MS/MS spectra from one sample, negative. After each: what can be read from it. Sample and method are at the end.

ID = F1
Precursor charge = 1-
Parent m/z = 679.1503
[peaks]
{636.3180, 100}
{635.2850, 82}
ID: The ion is C30H31O18-. This scan alone may not settle the call. Much of the strong signal is not assigned to this ion. tR 48.8 min. Energy setting: 35.

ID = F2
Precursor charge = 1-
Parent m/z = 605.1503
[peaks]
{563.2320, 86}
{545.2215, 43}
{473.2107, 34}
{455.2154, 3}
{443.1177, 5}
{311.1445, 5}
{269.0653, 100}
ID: Ion formula probably C28H29O15-. This scan alone may not settle the call. Much of the strong signal is not assigned to this ion. tR 48.2 min. Energy setting: 35.

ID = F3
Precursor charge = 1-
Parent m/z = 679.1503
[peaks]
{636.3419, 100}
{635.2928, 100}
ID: The ion is C30H31O18-. This scan alone may not settle the call. Much of the strong signal is not assigned to this ion. tR 48.8 min. Energy setting: 35.

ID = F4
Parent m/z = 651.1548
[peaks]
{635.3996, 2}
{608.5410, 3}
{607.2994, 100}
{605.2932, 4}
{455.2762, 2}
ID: The ion is C29H31O17-. Another ion of the same compound would help confirm this. Much of the strong signal is not assigned to this ion. tR 47.7 min. Energy setting: 35.

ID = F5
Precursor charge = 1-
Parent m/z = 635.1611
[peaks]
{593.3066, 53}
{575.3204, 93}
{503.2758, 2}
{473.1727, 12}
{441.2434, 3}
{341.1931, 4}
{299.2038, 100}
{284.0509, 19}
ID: The ion is C29H31O16-. This scan alone may not settle the call. Much of the strong signal is not assigned to this ion. tR 49.2 min. Energy setting: 35.

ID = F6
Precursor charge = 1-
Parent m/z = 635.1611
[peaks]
{593.2148, 18}
{575.3404, 14}
{341.1055, 5}
{299.1146, 100} = C14H19O7-
{284.1177, 21}
ID: Ion formula probably C29H31O16-. This scan alone may not settle the call. tR 48.9 min. Energy setting: 35.

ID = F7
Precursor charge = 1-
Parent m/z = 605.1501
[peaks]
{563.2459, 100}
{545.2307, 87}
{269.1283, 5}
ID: The ion is C28H29O15-. This scan alone may not settle the call. Much of the strong signal is not assigned to this ion. tR 47.7 min. Energy setting: 35.

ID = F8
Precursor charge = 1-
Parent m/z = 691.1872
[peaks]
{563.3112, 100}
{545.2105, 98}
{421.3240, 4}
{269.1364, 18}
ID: Ion formula probably C32H35O17-. This scan alone may not settle the call. Much of the strong signal is not assigned to this ion. tR 49.0 min. Energy setting: 35.

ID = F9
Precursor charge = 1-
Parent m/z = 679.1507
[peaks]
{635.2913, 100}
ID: Ion formula probably C30H31O18-. This scan alone may not settle the call. Much of the strong signal is not assigned to this ion. tR 48.4 min. Energy setting: 35.

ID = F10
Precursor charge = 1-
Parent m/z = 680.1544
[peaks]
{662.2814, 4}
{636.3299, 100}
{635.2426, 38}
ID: The ion is C30H31O18-. What was isolated is the M+1 isotope of that ion. tR 48.4 min. Energy setting: 35.

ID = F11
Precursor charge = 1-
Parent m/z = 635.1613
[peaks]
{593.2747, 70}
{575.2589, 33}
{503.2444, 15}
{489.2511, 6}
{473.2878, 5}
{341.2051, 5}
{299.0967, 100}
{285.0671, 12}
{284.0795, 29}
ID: The ion is C29H31O16-. This scan alone may not settle the call. Much of the strong signal is not assigned to this ion. tR 48.4 min. Energy setting: 35.

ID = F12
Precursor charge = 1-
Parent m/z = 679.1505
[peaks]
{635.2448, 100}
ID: The ion is C30H31O18-. This scan alone may not settle the call. Much of the strong signal is not assigned to this ion. tR 48.8 min. Energy setting: 35.

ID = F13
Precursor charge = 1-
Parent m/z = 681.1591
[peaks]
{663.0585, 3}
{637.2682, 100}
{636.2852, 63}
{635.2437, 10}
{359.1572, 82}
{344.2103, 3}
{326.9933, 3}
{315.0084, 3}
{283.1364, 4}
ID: Ion formula probably C30H31O18-. What was isolated is the M+2 isotope of that ion. tR 48.5 min. Energy setting: 35.

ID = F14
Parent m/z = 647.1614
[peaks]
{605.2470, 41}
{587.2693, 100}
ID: The ion is C30H31O16-. This scan alone may not settle the call. Much of the strong signal is not assigned to this ion. tR 49.3 min. Energy setting: 35.

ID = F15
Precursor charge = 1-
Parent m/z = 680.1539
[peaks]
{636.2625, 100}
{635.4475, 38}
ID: The ion is C30H31O18-. What was isolated is the M+1 isotope of that ion. tR 48.8 min. Energy setting: 35.

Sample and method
Listed for the study as a whole: Petroselinum crispum, blank sample
MS platform: LTQ-FT (Thermo Fisher Scientific)
This injection: tissue: root; treatment: cultivation shelf grown; organism: Petroselinum crispum; cultivar: Paramount
Dataset: LC-MS analysis of parsley
Repository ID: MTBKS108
